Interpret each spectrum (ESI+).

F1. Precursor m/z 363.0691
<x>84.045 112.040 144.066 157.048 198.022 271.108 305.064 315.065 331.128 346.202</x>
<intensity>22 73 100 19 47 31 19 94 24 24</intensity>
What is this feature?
Ion C13H19N2O6S2+, likely [M+H]+ of C13H18N2O6S2; structure open. A better scan would help confirm this. RT = 391 s.
Fragment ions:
- m/z 84.045 C4H6NO+
- m/z 112.040 C5H6NO2+
- m/z 144.066 C6H10NO3+
- m/z 198.022 C8H8NO3S+
- m/z 315.065 C12H15N2O6S+ (CH4S lost)

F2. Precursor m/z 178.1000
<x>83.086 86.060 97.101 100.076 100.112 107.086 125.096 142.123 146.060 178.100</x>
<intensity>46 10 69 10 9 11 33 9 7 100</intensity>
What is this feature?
Tentatively 8-chlorooctanamide, NC(=O)CCCCCCCCl (C8H16ClNO, [M+H]+). Class: Fatty Acyls. RT = 396 s.
Fragment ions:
- m/z 83.086 C6H11+ (C2H6ClNO lost)
- m/z 86.060 C4H8NO+ (C4H9Cl lost)
- m/z 97.101 C7H13+ (CH4ClNO lost)
- m/z 100.076 C5H10NO+ (C3H7Cl lost)
- m/z 100.112 C6H14N+ (C2H3ClO lost)
- m/z 142.123 C8H16NO+ (HCl lost)
- m/z 178.100 C8H17ClNO+ (precursor)
Possible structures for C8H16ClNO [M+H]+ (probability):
- 8-chlorooctanamide, NC(=O)CCCCCCCCl, p=64%
- other, p=36%

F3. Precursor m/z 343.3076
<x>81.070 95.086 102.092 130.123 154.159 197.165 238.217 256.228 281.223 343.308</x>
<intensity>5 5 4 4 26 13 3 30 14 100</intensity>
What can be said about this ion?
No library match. Ranked ion formulas (unconfirmed): C18H39N4O2+, score 0.35. Fragments with one fitting formula: 154.159 C10H20N+, 130.123 C7H16NO+, 102.092 C5H12NO+, 95.086 C7H11+, 81.070 C6H9+. RT = 388 s

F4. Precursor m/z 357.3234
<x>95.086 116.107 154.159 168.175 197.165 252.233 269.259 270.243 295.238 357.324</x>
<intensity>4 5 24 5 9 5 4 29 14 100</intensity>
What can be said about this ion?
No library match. Ranked ion formulas (unconfirmed): C19H41N4O2+, score 0.19. Fragments with one fitting formula: 168.175 C11H22N+, 154.159 C10H20N+, 116.107 C6H14NO+, 95.086 C7H11+. RT = 408 s

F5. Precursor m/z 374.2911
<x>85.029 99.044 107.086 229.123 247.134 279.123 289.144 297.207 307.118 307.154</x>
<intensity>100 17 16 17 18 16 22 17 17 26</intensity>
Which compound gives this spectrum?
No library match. Ranked ion formulas (unconfirmed): C20H40NO5+, score 0.28. Fragments with one fitting formula: 107.086 C8H11+, 99.044 C5H7O2+, 85.029 C4H5O2+. RT = 408 s

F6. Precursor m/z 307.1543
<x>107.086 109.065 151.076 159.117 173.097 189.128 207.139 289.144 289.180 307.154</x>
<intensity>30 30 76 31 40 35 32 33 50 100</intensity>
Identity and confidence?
Ion C17H23O5+, likely [M+H]+ of C17H22O5; structure open. A better scan would help confirm this. RT = 396 s.
Fragment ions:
- m/z 107.086 C8H11+
- m/z 109.065 C7H9O+
- m/z 151.076 C9H11O2+
- m/z 159.117 C12H15+
- m/z 173.097 C12H13O+
- m/z 189.128 C13H17O+
- m/z 207.139 C13H19O2+
- m/z 289.144 C17H21O4+ (H2O lost)
- m/z 307.154 C17H23O5+ (precursor)
Possible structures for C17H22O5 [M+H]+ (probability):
- Tenulin, CC1CC2OC(=O)C3(C)C2C(OC3(C)O)C2(C)C(=O)C=CC12, p=21%
- Manginoid D, CC1=C2CCC(C)(O)C2CC2(C1)C(=O)C1CC(O)(CO1)C2=O, p=9%
- CC1CCC2C(=C3CC3)C(=O)OC3OC4(C)CCC1C32OO4, p=8%
- other, p=62%

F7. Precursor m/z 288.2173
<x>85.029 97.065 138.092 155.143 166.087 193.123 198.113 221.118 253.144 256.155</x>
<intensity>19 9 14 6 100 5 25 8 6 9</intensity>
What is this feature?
Ion formula C15H30NO4+; adduct and structure open. A better scan would help confirm this. Some main peaks are unassigned, so the spectrum may be mixed. RT = 391 s

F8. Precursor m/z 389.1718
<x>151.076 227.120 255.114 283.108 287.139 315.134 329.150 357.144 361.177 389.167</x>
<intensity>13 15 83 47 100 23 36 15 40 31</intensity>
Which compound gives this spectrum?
Ion C20H25N2O6+, likely [M+H]+ of C20H24N2O6; structure open. RT = 394 s.
Fragment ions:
- m/z 151.076 C9H11O2+
- m/z 255.114 C15H15N2O2+
- m/z 283.108 C16H15N2O3+
- m/z 287.139 C16H19N2O3+
- m/z 315.134 C17H19N2O4+ (C3H6O2 lost)
- m/z 329.150 C18H21N2O4+ (C2H4O2 lost)
- m/z 361.177 C19H25N2O5+ (CO lost)

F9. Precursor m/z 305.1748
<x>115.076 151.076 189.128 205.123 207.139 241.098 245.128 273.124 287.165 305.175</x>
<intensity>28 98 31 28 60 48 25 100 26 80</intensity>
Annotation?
Ion formula C18H25O4+; adduct and structure open. RT = 403 s.
Fragment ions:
- m/z 115.076 C6H11O2+
- m/z 151.076 C9H11O2+
- m/z 189.128 C13H17O+
- m/z 205.123 C13H17O2+
- m/z 207.139 C13H19O2+ (C5H6O2 lost)
- m/z 287.165 C18H23O3+ (H2O lost)
- m/z 305.175 C18H25O4+ (precursor)

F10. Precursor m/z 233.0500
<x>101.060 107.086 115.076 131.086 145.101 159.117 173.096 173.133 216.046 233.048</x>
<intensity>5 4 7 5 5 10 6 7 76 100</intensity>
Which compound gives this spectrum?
Ion C12H10ClN2O+, likely [M+H]+ of C12H9ClN2O; structure open. RT = 390 s.
Fragment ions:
- m/z 216.046 C12H9ClN2+•
- m/z 233.048 C12H10ClN2O+ (precursor)

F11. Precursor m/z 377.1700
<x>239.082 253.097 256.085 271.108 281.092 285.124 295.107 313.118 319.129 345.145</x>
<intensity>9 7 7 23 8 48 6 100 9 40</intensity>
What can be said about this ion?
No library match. Formula: undetermined. Mass differences fit CH4O to 345.145. RT = 394 s

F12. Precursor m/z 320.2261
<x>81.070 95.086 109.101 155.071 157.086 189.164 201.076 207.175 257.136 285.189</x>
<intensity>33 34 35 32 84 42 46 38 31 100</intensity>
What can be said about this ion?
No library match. Formula: undetermined. Mass differences fit H2O + NH3 to 285.189. Fragments with one fitting formula: 109.101 C8H13+, 95.086 C7H11+, 81.070 C6H9+. RT = 402 s

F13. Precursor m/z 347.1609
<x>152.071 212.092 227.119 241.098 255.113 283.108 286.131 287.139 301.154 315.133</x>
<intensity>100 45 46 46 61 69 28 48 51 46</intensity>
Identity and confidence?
Likely metal adduct ion. RT = 387 s

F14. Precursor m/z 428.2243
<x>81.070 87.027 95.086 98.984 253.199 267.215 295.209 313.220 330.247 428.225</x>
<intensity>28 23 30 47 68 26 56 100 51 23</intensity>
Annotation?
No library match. Formula: undetermined. Mass differences fit H3PO4 to 330.247. Fragments with one fitting formula: 95.086 C7H11+, 81.070 C6H9+. RT = 401 s

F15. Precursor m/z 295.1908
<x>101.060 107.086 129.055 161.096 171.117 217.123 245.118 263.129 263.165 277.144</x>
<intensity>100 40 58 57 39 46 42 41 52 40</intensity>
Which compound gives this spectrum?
Ion C17H27O4+, likely [M+H]+ of C17H26O4; structure open. RT = 403 s.
Fragment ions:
- m/z 101.060 C5H9O2+
- m/z 107.086 C8H11+
- m/z 129.055 C6H9O3+
- m/z 161.096 C11H13O+
- m/z 217.123 C14H17O2+ (C3H10O2 lost)
- m/z 263.165 C16H23O3+ (CH4O lost)

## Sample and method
Source given for the study: environmental samples
MS platform: Q Exactive
Sample: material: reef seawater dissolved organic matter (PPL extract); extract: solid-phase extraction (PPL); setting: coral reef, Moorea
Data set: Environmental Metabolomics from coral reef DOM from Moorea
